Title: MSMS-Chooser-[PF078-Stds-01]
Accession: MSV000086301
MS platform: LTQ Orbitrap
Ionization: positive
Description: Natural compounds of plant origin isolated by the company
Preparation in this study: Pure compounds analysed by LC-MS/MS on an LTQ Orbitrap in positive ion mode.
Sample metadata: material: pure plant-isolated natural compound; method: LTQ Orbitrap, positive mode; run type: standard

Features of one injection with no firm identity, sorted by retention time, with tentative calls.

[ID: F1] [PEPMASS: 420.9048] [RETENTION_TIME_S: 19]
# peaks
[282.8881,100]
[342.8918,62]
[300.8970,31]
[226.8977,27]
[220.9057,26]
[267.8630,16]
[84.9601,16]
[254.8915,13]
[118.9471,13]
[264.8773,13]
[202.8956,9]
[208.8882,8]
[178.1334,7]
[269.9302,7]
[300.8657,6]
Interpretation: Reads as inorganic or metal-containing ion.

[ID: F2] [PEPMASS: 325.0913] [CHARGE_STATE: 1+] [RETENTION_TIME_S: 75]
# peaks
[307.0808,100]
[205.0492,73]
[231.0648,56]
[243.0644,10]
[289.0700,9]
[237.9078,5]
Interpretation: Best ion formula, uncertain: C15H17O8+.
Assigned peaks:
- 205.0492: C11H9O4+
- 231.0648: C13H11O4+
- 243.0644: C14H11O4+
- 289.0700: C15H13O6+
- 307.0808: C15H15O7+

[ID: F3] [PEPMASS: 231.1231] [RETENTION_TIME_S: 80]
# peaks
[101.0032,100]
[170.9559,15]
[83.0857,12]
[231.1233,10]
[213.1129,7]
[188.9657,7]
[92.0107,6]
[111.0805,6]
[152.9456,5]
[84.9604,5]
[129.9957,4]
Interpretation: Best ion formula, uncertain: C11H19O5+. This spectrum alone may not be enough to confirm it. Much of the strong signal is not assigned to this ion.

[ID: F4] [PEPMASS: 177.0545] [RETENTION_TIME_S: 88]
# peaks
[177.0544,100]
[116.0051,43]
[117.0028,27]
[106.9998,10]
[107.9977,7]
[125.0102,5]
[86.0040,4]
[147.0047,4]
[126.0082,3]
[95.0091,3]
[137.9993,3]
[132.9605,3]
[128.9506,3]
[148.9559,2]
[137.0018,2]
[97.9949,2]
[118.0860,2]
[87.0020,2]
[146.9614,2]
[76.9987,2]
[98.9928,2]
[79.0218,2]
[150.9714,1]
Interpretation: Best ion formula, uncertain: C10H9O3+. This spectrum alone may not be enough to confirm it.

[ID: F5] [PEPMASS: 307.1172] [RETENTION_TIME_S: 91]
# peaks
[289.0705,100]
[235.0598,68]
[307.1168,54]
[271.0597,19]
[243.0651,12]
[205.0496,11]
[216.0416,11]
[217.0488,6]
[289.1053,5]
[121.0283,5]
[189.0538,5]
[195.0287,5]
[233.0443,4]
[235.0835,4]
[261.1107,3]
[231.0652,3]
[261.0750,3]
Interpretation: Likely formula C16H18O6 ([M+H]+, ion C16H19O6+).

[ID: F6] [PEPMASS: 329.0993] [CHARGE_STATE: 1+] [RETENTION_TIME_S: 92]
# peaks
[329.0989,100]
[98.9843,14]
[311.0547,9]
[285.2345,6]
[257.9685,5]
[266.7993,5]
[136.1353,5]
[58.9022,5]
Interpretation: Composition C16H18NaO6+; not identified further. This ion alone may not settle the call.

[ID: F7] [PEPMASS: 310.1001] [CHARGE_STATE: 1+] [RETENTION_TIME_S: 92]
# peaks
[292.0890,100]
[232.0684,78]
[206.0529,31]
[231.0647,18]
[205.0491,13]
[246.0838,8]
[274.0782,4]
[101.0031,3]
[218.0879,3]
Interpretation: Best ion formula, uncertain: C15H17O7+. The selected precursor is its M+1 isotope peak.

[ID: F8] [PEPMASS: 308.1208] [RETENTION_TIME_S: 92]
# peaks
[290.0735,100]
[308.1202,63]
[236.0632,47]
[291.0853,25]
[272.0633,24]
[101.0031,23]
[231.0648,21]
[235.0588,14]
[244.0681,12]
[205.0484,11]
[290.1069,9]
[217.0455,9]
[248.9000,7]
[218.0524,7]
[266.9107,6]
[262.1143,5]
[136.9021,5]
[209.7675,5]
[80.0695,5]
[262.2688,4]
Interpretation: Composition C16H19O6+; not identified further. The selected precursor is its M+1 isotope peak.

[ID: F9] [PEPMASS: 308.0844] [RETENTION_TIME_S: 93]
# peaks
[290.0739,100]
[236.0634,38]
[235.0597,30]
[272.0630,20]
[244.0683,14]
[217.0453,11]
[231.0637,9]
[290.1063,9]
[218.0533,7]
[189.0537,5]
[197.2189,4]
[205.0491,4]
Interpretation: Composition C15H15O7+; not identified further. The selected precursor is its M+1 isotope peak.

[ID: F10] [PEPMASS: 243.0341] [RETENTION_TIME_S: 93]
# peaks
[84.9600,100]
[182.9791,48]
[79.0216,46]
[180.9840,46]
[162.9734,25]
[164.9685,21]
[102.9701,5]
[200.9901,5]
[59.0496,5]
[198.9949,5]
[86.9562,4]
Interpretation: Reads as inorganic or metal-containing ion.

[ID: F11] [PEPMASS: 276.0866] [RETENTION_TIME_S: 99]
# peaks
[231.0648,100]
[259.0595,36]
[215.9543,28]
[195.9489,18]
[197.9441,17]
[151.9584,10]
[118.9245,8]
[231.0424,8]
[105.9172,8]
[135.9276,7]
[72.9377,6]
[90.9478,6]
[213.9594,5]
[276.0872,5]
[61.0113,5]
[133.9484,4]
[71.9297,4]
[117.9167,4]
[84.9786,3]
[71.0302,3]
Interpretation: Best ion formula, uncertain: C14H14NO5+.
Assigned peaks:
- 231.0648: C13H11O4+
- 259.0595: C14H11O5+
- 276.0872: C14H14NO5+ (precursor)

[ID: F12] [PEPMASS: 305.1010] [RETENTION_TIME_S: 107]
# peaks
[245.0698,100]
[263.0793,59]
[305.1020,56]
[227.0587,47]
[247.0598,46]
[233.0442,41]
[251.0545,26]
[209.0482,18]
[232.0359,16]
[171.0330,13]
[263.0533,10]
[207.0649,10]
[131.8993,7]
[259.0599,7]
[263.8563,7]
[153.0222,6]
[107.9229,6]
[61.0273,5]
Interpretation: Mass differences fit C3H6 to 263.0533. Small ions: 61.0273 C2H5O2+. No formula scored well. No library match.

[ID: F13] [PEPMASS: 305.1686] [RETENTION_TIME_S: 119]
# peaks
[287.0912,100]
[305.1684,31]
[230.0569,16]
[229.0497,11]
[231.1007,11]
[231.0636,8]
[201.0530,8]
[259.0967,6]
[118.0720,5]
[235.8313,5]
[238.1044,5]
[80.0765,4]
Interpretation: Composition C11H26N2NaO6+; not identified further. This ion alone may not settle the call. Much of the strong signal is not assigned to this ion.

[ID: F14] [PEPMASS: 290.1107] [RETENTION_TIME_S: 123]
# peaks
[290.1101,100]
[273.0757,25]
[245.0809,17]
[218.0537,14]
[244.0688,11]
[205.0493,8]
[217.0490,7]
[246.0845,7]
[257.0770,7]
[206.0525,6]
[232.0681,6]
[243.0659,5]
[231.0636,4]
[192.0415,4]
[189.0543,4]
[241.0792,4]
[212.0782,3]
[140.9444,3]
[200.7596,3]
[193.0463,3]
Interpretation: Likely formula C16H16O5 ([M+H]+, ion C16H17O5+). The selected precursor is its M+1 isotope peak.

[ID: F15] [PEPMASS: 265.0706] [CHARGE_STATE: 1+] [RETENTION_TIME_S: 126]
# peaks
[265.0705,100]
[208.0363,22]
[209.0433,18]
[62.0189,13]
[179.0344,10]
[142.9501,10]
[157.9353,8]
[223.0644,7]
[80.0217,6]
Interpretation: Best ion formula, uncertain: C13H13O6+.
Chance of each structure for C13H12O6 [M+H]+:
- (6,8-dimethoxy-2-oxochromen-7-yl) acetate, COc1cc2ccc(=O)oc2c(OC)c1OC(C)=O 0.20
- 6-acetoxy-5,7-dimethoxycoumarin, COc1cc2oc(=O)ccc2c(OC)c1OC(C)=O 0.06
- (7,8-dimethoxy-2-oxochromen-5-yl) acetate, COc1cc(OC(C)=O)c2ccc(=O)oc2c1OC 0.04
- (3,4-dimethoxy-2-oxochromen-7-yl) acetate, COc1c(OC)c2ccc(OC(C)=O)cc2oc1=O 0.03
- methyl 6-acetyloxy-4-methoxy-1-benzofuran-2-carboxylate, COC(=O)c1cc2c(OC)cc(OC(C)=O)cc2o1 0.03
- not listed 0.64
Assigned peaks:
- 179.0344: C9H7O4+
- 208.0363: C10H8O5+•
- 209.0433: C10H9O5+
- 265.0705: C13H13O6+ (precursor)

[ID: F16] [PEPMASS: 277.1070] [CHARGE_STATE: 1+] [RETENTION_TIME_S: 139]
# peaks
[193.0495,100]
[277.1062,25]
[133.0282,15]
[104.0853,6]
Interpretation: Likely formula C15H16O5 ([M+H]+, ion C15H17O5+). Likely class: Coumarins and derivatives.
Assigned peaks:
- 133.0282: C8H5O2+
- 193.0495: C10H9O4+
- 277.1062: C15H17O5+ (precursor)

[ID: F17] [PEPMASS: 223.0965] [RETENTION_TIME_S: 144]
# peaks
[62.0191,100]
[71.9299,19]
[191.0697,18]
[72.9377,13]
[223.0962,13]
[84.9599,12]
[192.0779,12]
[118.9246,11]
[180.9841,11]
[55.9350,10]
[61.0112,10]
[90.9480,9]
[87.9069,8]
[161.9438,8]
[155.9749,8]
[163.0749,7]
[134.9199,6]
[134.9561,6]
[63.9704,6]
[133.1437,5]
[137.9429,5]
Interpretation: Best ion formula, uncertain: C12H15O4+. This spectrum alone may not be enough to confirm it. Much of the strong signal is not assigned to this ion.

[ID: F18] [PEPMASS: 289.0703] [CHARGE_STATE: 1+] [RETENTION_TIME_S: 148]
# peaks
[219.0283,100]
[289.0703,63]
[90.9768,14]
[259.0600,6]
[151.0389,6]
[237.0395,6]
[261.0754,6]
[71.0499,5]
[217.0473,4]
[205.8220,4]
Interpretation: Best ion formula, uncertain: C15H13O6+.
Assigned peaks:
- 71.0499: C4H7O+
- 151.0389: C8H7O3+
- 219.0283: C11H7O5+
- 237.0395: C11H9O6+
- 259.0600: C14H11O5+
- 261.0754: C14H13O5+
- 289.0703: C15H13O6+ (precursor)

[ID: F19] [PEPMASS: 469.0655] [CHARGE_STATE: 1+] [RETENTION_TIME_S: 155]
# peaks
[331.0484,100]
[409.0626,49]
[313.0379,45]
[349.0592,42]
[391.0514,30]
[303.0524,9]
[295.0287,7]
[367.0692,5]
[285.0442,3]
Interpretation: Candidate ion formulas, none certain: C16H21O14S+ (89% of fragment height); C17H17N4O10S+ (95% of fragment height). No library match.
